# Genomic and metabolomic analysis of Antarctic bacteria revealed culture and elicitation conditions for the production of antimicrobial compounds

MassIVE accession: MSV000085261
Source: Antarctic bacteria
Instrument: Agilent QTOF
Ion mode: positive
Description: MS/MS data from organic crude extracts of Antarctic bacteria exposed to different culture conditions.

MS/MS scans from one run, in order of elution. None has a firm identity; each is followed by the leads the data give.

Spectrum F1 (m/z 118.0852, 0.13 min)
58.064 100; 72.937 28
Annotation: The ion is C5H12NO2+. (p = 0.92).
Fragment ions: 58.064 = C3H8N+ (loss of C2H4O2)

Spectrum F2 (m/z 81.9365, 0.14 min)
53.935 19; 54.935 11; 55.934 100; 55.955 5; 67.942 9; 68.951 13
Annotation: Reads as inorganic or metal-containing ion. This scan alone may not settle the call. (p = 0.78)

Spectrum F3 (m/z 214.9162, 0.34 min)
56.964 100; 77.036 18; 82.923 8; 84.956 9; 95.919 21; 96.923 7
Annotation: Reads as inorganic or metal-containing ion. (p = 0.80)

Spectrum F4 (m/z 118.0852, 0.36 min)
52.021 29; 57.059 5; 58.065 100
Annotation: The ion is C5H12NO2+. (p = 1.00).
Fragment ions: 58.065 = C3H8N+ (loss of C2H4O2)

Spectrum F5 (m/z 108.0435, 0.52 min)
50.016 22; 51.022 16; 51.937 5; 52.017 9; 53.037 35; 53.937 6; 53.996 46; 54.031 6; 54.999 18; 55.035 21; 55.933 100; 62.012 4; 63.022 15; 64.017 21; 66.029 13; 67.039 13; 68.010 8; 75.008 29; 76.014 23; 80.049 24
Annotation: C6H6NO+; most likely C6H5NO as [M+H]+. No structure assigned. Much of the strong signal is not assigned to this ion.

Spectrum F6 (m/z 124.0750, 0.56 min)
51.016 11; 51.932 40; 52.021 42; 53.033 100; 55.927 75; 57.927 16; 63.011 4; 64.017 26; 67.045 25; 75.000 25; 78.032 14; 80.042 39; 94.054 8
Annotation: C7H10NO+; most likely C7H9NO as [M+H]+. No structure assigned. Much of the strong signal is not assigned to this ion.

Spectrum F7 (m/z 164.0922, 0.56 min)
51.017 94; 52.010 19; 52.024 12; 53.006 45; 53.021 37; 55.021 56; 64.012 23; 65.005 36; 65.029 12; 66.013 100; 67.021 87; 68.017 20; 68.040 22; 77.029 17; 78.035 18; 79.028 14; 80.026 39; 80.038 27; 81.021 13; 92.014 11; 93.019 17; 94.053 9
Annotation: The ion is C7H10N5+. This scan alone may not settle the call. Much of the strong signal is not assigned to this ion.

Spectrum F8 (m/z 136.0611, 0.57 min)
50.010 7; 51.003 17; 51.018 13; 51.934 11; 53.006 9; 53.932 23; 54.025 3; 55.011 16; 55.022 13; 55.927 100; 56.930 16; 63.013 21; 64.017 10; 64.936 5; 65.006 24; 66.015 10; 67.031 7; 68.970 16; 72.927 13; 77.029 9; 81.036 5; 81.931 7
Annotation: Tentative composition C5H6N5+. This scan alone may not settle the call. Much of the strong signal is not assigned to this ion.

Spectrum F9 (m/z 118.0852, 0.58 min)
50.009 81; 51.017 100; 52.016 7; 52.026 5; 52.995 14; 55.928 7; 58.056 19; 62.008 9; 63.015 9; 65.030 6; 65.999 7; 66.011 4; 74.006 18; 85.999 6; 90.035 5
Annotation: The ion is C5H12NO2+. This scan alone may not settle the call. Much of the strong signal is not assigned to this ion.

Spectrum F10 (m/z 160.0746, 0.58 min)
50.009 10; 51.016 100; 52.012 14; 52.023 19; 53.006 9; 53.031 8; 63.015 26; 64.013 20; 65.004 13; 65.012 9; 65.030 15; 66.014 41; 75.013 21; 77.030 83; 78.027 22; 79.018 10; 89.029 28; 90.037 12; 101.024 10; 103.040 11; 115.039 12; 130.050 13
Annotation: Tentative composition C10H10NO+. This scan alone may not settle the call. Much of the strong signal is not assigned to this ion.

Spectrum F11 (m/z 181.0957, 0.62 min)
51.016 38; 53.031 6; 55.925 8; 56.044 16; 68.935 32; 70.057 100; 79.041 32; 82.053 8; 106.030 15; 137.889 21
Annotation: Tentative composition C9H13N2O2+. This scan alone may not settle the call. Much of the strong signal is not assigned to this ion.

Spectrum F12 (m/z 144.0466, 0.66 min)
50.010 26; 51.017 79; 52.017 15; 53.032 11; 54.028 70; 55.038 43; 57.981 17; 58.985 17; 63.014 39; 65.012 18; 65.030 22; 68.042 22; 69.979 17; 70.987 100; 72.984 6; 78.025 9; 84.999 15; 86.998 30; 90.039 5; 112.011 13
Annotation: Tentative composition C6H10NOS+. Much of the strong signal is not assigned to this ion.

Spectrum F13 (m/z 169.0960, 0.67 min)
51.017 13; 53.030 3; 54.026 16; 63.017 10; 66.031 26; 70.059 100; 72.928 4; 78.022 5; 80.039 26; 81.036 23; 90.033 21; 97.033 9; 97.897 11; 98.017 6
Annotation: Tentative composition C8H13N2O2+. This scan alone may not settle the call. Much of the strong signal is not assigned to this ion.

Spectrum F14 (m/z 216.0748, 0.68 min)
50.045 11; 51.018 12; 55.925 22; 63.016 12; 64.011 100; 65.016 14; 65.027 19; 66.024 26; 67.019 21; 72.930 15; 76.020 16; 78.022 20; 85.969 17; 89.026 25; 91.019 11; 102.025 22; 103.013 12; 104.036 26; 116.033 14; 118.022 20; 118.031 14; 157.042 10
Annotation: Tentative composition C11H10N3O2+. This scan alone may not settle the call. Much of the strong signal is not assigned to this ion.

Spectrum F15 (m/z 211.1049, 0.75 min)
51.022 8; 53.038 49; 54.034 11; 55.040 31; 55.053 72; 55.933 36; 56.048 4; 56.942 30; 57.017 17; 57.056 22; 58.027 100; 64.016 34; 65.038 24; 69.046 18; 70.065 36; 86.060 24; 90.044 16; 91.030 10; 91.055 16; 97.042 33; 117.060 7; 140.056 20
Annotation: Tentative composition C10H15N2O3+. This scan alone may not settle the call. (p = 0.62).
Fragment ions: 51.022 = C4H3+; 53.038 = C4H5+; 54.034 = C3H4N+; 55.053 = C4H7+; 58.027 = C2H4NO+; 65.038 = C5H5+; 70.065 = C4H8N+; 86.060 = C4H8NO+; 91.030 = C5H3N2+; 91.055 = C7H7+

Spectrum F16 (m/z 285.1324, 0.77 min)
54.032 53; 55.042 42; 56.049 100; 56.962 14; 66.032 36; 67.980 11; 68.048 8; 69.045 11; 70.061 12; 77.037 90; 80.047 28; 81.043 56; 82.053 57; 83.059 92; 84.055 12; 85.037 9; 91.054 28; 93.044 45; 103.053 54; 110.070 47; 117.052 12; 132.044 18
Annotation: Candidate ion formulas, none certain: C15H17N4O2+ (score 0.11, explains 76%). Precursor loses C8H13NO5 to 82.053. Small ions: 91.054 C7H7+, 69.045 C3H5N2+, 56.049 C3H6N+, 54.032 C3H4N+.

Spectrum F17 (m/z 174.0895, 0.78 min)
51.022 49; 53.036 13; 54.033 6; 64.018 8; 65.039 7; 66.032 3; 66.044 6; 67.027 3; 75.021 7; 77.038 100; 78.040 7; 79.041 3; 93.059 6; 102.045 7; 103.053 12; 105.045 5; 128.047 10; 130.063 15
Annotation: Tentative composition C11H12NO+. (p = 0.51).
Fragment ions: 51.022 = C4H3+; 54.033 = C3H4N+; 64.018 = C4H2N+; 65.039 = C5H5+; 77.038 = C6H5+ (loss of C5H7NO); 103.053 = C8H7+ (loss of C3H5NO); 128.047 = C9H6N+ (loss of C2H6O)

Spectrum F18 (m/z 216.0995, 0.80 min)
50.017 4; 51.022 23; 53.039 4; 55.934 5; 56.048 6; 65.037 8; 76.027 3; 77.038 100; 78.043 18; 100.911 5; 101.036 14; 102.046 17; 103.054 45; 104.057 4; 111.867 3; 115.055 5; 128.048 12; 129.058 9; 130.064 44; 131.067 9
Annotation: C13H14NO2+; most likely C13H13NO2 as [M+H]+. No structure assigned. (p = 0.72).
Fragment ions: 51.022 = C4H3+; 56.048 = C3H6N+; 65.037 = C5H5+; 77.038 = C6H5+; 103.054 = C8H7+; 115.055 = C9H7+; 128.048 = C9H6N+ (loss of C4H8O2); 130.064 = C9H8N+ (loss of C4H6O2)
Ranked candidates for C13H13NO2 [M+H]+: 0.10 prop-2-enyl 2-(1H-indol-3-yl)acetate, C=CCOC(=O)Cc1c[nH]c2ccccc12; 0.90 something else

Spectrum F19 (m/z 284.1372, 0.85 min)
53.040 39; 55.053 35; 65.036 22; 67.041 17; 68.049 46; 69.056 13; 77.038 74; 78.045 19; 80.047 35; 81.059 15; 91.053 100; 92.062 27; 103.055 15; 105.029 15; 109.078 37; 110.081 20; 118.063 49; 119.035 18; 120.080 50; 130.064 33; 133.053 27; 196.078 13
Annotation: C16H18N3O2+; most likely C16H17N3O2 as [M+H]+. No structure assigned. (p = 0.76).
Fragment ions: 53.040 = C4H5+; 55.053 = C4H7+; 68.049 = C4H6N+; 77.038 = C6H5+; 91.053 = C7H7+; 103.055 = C8H7+; 120.080 = C8H10N+; 130.064 = C9H8N+

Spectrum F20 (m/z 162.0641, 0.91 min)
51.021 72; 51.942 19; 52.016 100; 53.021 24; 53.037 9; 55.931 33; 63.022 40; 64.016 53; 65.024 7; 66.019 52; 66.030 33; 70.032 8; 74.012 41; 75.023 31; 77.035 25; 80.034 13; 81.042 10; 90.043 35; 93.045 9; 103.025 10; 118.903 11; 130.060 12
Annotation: The ion is C8H8N3O+. This scan alone may not settle the call. Much of the strong signal is not assigned to this ion.

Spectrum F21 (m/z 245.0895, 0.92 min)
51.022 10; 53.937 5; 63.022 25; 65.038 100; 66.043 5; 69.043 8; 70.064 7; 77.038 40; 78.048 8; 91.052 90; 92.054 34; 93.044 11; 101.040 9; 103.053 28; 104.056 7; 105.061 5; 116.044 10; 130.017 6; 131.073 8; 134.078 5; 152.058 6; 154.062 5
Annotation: Candidate ion formulas, none certain: C13H13N2O3+ (score 0.29, explains 73%). Small ions: 70.064 C4H8N+, 69.043 C3H5N2+.

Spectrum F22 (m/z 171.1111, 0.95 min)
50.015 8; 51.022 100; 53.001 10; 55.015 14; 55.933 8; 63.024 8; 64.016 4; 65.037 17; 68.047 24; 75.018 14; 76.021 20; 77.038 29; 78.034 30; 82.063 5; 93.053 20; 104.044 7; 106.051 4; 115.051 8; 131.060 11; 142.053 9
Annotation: C8H15N2O2+; most likely C8H14N2O2 as [M+H]+. No structure assigned. This scan alone may not settle the call. (p = 0.81).
Fragment ions: 51.022 = C4H3+; 53.001 = C3HO+; 63.024 = C5H3+; 65.037 = C5H5+; 77.038 = C6H5+ (loss of C2H10N2O2); 78.034 = C5H4N+ (loss of C3H11NO2); 115.051 = C4H7N2O2+ (loss of C4H8)
